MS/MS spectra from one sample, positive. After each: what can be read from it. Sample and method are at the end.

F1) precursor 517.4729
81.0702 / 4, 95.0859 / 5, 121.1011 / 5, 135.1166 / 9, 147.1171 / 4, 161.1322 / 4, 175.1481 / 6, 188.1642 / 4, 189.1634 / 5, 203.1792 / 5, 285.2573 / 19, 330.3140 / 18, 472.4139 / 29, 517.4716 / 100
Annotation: Low-mass fragments fit 161.1322 C12H17+, 147.1171 C11H15+, 135.1166 C10H15+, 121.1011 C9H13+, 95.0859 C7H11+, 81.0702 C6H9+. Retention 6.7 min.

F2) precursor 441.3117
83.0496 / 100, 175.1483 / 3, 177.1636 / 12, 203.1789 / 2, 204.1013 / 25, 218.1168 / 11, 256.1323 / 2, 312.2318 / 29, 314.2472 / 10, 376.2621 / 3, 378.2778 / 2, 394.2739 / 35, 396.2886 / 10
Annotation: Low-mass fragments fit 83.0496 C5H7O+. Candidate ion formulas, none certain: C27H41N2O3+ (score 0.13, explains 81%). Retention 6.7 min.

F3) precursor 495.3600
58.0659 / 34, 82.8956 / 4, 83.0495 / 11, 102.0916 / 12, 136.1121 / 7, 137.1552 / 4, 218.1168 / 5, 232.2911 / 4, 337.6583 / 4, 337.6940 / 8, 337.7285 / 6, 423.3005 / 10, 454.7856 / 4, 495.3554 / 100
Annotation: Low-mass fragments fit 136.1121 C9H14N+, 102.0916 C5H12NO+, 83.0495 C5H7O+. Retention 6.7 min.

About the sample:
Species: Sarcococca ruscifolia
MS platform: Orbitrap Fusion
Material: stem
Setting: botanical garden, adult live plants
Title: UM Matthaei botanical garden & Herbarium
